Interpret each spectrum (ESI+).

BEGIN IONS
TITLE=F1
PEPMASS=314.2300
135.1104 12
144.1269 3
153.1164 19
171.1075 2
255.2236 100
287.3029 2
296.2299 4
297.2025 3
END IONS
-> Best ion formula, uncertain: C17H32NO4+. A better scan would help confirm this. Some main peaks are unassigned, so the spectrum may be mixed. Elutes at 653 s.

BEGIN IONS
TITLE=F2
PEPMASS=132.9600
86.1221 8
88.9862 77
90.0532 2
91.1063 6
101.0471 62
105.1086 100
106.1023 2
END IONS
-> Likely inorganic or metal-containing ion. A better scan would help confirm this. Elutes at 655 s.

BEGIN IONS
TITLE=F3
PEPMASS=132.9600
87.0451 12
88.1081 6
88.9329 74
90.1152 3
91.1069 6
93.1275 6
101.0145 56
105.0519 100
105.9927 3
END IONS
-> Likely inorganic or metal-containing ion. A better scan would help confirm this. Elutes at 654 s.

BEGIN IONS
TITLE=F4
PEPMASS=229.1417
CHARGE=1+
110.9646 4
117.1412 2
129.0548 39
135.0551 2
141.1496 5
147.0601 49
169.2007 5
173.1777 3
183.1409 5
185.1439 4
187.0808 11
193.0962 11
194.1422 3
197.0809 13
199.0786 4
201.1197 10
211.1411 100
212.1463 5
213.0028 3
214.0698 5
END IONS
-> Best ion formula, uncertain: C12H21O4+. A better scan would help confirm this. Some main peaks are unassigned, so the spectrum may be mixed. Elutes at 654 s.

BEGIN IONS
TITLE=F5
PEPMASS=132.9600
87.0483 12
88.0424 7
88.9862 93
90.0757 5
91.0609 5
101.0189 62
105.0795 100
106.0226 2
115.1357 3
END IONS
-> Likely inorganic or metal-containing ion. A better scan would help confirm this. Elutes at 650 s.

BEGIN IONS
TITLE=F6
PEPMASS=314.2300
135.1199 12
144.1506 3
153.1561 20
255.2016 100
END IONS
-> Best ion formula, uncertain: C17H32NO4+. A better scan would help confirm this. Some main peaks are unassigned, so the spectrum may be mixed. Elutes at 649 s.

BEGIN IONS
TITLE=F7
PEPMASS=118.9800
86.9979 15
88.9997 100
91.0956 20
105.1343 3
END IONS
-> Likely inorganic or metal-containing ion. A better scan would help confirm this. Elutes at 651 s.

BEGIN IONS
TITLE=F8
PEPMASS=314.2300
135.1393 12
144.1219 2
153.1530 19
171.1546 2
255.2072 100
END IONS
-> Best ion formula, uncertain: C17H32NO4+. A better scan would help confirm this. Some main peaks are unassigned, so the spectrum may be mixed. Elutes at 647 s.

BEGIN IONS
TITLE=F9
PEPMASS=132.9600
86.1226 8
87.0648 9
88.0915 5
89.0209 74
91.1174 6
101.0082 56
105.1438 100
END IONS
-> Likely inorganic or metal-containing ion. A better scan would help confirm this. Elutes at 652 s.

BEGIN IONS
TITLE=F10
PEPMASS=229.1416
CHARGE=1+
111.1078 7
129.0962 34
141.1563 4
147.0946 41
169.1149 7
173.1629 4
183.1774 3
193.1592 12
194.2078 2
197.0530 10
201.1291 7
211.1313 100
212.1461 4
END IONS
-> Ion C12H21O4+, likely [M+H]+ of C12H20O4; structure open. A better scan would help confirm this. Elutes at 652 s.

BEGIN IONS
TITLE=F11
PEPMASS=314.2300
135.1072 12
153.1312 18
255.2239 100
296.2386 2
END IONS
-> Best ion formula, uncertain: C17H32NO4+. A better scan would help confirm this. Some main peaks are unassigned, so the spectrum may be mixed. Elutes at 650 s.

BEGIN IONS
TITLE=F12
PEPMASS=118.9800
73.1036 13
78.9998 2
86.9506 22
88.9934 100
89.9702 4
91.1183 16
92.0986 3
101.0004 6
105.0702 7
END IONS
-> Likely inorganic or metal-containing ion. A better scan would help confirm this. Elutes at 651 s.

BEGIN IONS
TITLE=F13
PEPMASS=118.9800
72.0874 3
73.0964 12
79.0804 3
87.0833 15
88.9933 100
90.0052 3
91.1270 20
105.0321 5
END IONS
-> Likely inorganic or metal-containing ion. A better scan would help confirm this. Elutes at 650 s.

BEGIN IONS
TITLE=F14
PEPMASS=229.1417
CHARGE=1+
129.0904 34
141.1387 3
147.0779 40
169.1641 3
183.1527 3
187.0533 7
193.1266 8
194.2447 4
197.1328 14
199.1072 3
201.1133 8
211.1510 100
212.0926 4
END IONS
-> Best ion formula, uncertain: C12H21O4+. A better scan would help confirm this. Some main peaks are unassigned, so the spectrum may be mixed. Elutes at 655 s.

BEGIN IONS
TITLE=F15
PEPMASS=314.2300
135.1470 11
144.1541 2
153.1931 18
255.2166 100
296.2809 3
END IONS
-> Best ion formula, uncertain: C17H32NO4+. A better scan would help confirm this. Some main peaks are unassigned, so the spectrum may be mixed. Elutes at 651 s.

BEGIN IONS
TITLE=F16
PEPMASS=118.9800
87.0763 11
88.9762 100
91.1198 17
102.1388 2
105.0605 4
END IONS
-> Likely inorganic or metal-containing ion. A better scan would help confirm this. Elutes at 649 s.

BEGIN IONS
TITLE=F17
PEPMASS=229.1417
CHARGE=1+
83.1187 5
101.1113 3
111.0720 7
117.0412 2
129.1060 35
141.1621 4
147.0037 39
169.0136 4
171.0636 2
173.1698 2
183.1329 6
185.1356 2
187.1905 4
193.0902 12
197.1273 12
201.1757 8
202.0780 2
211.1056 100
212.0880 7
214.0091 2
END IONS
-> Best ion formula, uncertain: C12H21O4+. A better scan would help confirm this. Some main peaks are unassigned, so the spectrum may be mixed. Elutes at 653 s.

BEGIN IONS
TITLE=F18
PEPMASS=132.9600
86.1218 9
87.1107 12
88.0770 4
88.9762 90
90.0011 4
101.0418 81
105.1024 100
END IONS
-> Likely inorganic or metal-containing ion. A better scan would help confirm this. Elutes at 649 s.

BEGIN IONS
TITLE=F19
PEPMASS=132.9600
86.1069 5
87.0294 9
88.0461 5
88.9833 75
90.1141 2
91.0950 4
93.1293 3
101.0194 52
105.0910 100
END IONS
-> Likely inorganic or metal-containing ion. A better scan would help confirm this. Elutes at 651 s.

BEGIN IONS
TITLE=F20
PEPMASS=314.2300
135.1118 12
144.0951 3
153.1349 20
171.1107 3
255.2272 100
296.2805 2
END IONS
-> Best ion formula, uncertain: C17H32NO4+. A better scan would help confirm this. Some main peaks are unassigned, so the spectrum may be mixed. Elutes at 648 s.

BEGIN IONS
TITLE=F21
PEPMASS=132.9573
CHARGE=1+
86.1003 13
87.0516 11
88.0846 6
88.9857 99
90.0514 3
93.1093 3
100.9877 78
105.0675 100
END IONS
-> Likely inorganic or metal-containing ion. A better scan would help confirm this. Elutes at 648 s.

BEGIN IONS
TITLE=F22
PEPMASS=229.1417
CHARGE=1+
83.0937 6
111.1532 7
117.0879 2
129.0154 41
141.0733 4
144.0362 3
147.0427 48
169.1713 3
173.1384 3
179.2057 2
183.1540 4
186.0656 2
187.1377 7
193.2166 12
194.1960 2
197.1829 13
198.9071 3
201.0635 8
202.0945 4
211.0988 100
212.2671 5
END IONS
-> Best ion formula, uncertain: C12H21O4+. A better scan would help confirm this. Some main peaks are unassigned, so the spectrum may be mixed. Elutes at 656 s.

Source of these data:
Sample origin: Homo sapiens
Instrument: LTQ Orbitrap Velos (Thermo Scientific)
Preparation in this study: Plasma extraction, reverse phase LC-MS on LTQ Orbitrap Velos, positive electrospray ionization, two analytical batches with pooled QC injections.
This injection: material: maternal plasma
Project: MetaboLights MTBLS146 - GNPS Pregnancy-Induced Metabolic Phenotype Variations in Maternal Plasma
Keywords: Homo sapiens
